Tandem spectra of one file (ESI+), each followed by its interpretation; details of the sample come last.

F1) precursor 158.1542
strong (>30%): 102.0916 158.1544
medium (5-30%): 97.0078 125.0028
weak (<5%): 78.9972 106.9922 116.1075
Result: Ion C9H20NO+, likely [M+H]+ of C9H19NO; structure open. Estimated probability 0.83. RT = 485 s.
Peaks:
  102.0916 = C5H12NO+
  158.1544 = C9H20NO+ precursor

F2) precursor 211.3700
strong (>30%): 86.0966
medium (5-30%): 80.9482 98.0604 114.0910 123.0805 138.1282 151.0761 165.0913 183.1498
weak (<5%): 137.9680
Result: No confident match or formula. RT = 449 s

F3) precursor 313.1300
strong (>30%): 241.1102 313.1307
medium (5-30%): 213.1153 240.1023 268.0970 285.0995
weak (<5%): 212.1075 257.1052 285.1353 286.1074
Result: Losses from the precursor: CO to 285.1353, C2H4 to 285.0995. Formula candidates: C16H17N4O3+ (score 0.37, explains 100%). RT = 570 s

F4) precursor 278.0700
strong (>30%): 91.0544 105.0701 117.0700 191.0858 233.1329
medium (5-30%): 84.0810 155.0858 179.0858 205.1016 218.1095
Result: Unassigned. RT = 451 s

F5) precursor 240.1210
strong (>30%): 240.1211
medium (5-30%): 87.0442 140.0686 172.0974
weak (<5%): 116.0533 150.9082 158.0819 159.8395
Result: Tentative composition C10H19NNaO4+. Class: Carboxylic acids and derivatives. Estimated probability 0.66. RT = 525 s.
Peaks:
  87.0442 = C4H7O2+
  140.0686 = C5H11NNaO2+
  158.0819 = C7H12NO3+
  172.0974 = C8H14NO3+
  240.1211 = C10H19NNaO4+ precursor
Chance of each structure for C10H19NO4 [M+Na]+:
  0.11 2-[(1-carboxy-2-methylpropyl)amino]-3-methylbutanoic acid, CC(C)C(NC(C(=O)O)C(C)C)C(=O)O
  0.89 not listed

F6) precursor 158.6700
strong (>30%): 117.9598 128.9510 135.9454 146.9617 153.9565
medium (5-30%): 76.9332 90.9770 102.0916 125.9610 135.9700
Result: Reads as inorganic or metal-containing ion. Estimated probability 0.65. RT = 572 s

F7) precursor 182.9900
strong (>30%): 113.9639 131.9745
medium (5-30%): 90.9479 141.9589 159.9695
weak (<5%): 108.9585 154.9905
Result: Reads as inorganic or metal-containing ion. Estimated probability 0.80. RT = 408 s

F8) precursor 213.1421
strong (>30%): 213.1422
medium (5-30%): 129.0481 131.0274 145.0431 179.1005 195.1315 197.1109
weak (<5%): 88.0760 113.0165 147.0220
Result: Losses from the precursor: H2O to 195.1315. RT = 582 s

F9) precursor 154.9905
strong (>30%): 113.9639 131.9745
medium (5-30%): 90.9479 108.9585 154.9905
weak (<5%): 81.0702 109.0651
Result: Reads as inorganic or metal-containing ion. Estimated probability 0.80. RT = 391 s

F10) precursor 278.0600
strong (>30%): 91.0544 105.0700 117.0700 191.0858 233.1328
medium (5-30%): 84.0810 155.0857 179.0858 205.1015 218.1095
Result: Unassigned. RT = 451 s

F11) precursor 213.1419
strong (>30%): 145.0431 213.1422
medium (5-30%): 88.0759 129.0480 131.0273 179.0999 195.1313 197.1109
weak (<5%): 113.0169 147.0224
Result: Losses from the precursor: H2O to 195.1313. RT = 528 s

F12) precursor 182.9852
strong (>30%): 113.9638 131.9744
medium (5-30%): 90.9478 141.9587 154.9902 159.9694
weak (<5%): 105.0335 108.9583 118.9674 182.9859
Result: Reads as inorganic or metal-containing ion. Estimated probability 0.80. RT = 637 s

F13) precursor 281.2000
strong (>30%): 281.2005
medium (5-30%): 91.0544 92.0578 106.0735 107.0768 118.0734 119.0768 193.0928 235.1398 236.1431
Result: Losses from the precursor: C2H7N to 236.1431. RT = 450 s

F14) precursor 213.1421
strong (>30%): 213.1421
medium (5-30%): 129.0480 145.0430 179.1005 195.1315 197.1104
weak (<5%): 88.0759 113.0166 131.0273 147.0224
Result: Losses from the precursor: H2O to 195.1315. RT = 381 s

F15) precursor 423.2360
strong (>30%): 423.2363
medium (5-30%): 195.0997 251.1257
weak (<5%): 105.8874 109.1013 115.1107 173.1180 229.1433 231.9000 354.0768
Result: Tentative composition C21H36NaO7+. RT = 562 s.
Peaks:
  109.1013 = C8H13+
  173.1180 = C9H17O3+
  195.0997 = C9H16NaO3+
  229.1433 = C12H21O4+
  251.1257 = C12H20NaO4+
  423.2363 = C21H36NaO7+ precursor

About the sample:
Mass spectrometer: Q-Exactive
Study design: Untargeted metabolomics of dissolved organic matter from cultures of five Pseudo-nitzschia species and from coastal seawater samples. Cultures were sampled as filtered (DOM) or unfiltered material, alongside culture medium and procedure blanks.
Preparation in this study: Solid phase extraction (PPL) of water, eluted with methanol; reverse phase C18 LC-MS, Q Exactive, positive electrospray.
Run type: pooled QC
Study: Pseudonitzschia Metabolomes
Tags: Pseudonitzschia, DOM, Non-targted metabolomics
